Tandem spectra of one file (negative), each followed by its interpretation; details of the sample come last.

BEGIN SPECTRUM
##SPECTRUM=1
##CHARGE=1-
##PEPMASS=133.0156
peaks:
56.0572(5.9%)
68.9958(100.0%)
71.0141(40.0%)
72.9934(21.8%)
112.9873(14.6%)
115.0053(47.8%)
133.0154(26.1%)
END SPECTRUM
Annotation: Ion formula probably C5HN4O-. A better scan would help confirm this. Much of the strong signal is not assigned to this ion. Elutes at 29.8 min. Energy setting: 53.

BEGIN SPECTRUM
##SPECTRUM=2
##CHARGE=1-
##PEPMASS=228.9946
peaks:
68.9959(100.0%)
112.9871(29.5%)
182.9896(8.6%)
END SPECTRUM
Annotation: Assigned ions: 182.9896 C3HF6O2-, 68.9959 CF3-. Ion formula probably C4H3F6O4-. Estimated probability 0.84. Elutes at 30.0 min. Energy setting: 53.

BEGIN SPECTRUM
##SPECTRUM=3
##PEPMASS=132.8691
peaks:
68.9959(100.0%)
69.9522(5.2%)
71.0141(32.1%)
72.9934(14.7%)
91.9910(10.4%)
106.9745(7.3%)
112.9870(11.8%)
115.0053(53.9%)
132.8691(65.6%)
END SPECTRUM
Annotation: No confident match or formula. The spectrum may be mixed. Elutes at 29.8 min. Energy setting: 53.

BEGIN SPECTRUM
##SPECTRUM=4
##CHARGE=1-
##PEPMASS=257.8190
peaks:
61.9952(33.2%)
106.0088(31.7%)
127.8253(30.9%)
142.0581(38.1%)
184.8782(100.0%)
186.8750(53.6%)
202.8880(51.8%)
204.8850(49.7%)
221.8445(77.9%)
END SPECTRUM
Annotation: Likely inorganic or metal-containing ion. Estimated probability 0.80. Elutes at 29.8 min. Energy setting: 53.

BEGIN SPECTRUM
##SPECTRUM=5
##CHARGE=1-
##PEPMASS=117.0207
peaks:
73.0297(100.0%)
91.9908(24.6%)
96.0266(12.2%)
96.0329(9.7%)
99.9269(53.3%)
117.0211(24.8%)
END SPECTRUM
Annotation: Likely inorganic or metal-containing ion. A better scan would help confirm this. Estimated probability 0.78. Elutes at 29.9 min. Energy setting: 53.

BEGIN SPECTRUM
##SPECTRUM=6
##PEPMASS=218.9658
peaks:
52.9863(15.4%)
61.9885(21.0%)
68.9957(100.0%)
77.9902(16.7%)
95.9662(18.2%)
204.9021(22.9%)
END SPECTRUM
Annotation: Ion formula probably C3H2ClF6O2-. A better scan would help confirm this. Estimated probability 0.83. Elutes at 29.9 min. Energy setting: 53.

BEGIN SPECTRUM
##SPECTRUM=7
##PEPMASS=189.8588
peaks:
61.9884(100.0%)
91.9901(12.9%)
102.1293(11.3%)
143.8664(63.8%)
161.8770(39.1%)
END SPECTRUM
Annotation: Likely inorganic or metal-containing ion. A better scan would help confirm this. Estimated probability 0.78. Elutes at 30.1 min. Energy setting: 53.

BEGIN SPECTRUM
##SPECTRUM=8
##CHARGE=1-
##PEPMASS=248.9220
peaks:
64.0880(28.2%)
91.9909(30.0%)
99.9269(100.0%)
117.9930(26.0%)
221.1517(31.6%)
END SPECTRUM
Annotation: Likely inorganic or metal-containing ion. A better scan would help confirm this. Estimated probability 0.78. Elutes at 29.9 min. Energy setting: 53.

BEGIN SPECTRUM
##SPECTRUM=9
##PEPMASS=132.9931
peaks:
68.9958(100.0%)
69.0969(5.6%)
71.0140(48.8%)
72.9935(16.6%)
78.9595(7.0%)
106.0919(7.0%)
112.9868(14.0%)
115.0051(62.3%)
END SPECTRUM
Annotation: By mass alone: 71.0140 C3H3O2-. The spectrum may be mixed. Elutes at 29.8 min. Energy setting: 53.

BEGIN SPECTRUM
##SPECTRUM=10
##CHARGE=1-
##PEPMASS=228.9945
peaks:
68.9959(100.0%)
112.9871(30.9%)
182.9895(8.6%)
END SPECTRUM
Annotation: Peaks explained: 182.9895 C3HF6O2-, 68.9959 CF3-. Ion formula probably C4H3F6O4-. Estimated probability 0.84. Elutes at 29.7 min. Energy setting: 53.

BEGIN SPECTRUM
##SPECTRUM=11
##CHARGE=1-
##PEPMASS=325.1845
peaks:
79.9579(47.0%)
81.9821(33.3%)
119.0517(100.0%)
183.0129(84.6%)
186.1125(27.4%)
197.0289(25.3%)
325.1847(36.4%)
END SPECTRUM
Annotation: Peaks explained: 197.0289 C9H9O3S-, 183.0129 C8H7O3S-. Ion C18H29O3S-, likely [M-H]- of C18H30O3S; structure open. Elutes at 29.9 min. Energy setting: 53.

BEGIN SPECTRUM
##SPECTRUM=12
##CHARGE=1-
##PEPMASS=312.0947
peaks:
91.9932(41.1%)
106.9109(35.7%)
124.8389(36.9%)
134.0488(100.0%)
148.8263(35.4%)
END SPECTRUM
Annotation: Tentatively Adenosine, Nc1ncnc2c1ncn2C1OC(CO)C(O)C1O or a related isomer (C10H13N5O4, [M+HCOO]-). Much of the strong signal is not assigned to this ion. Elutes at 29.7 min. Energy setting: 53.

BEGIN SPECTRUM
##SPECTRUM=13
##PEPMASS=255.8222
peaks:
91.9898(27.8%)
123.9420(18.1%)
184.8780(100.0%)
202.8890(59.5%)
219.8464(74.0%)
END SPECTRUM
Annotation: Likely inorganic or metal-containing ion. Estimated probability 0.80. Elutes at 29.7 min. Energy setting: 53.

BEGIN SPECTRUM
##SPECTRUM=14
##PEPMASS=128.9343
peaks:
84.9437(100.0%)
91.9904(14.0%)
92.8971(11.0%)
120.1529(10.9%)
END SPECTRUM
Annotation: Likely inorganic or metal-containing ion. Estimated probability 0.65. Elutes at 30.0 min. Energy setting: 53.

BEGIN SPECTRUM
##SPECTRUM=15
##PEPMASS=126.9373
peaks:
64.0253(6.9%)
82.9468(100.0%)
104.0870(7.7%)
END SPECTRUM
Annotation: Likely inorganic or metal-containing ion. A better scan would help confirm this. Estimated probability 0.78. Elutes at 29.7 min. Energy setting: 53.

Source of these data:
Organism or sample type: Mus musculus
Acquired on: Thermo Q Exactive Orbitrap
Preparation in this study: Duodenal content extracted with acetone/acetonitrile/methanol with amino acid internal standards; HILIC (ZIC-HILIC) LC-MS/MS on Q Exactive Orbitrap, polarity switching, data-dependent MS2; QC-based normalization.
Material: duodenum intestinal content
Dose: 3 µg per mouse
Treatment: intracerebroventricular leptin
Time: 4 h after injection
This injection: treatment group: Leptin
Dataset: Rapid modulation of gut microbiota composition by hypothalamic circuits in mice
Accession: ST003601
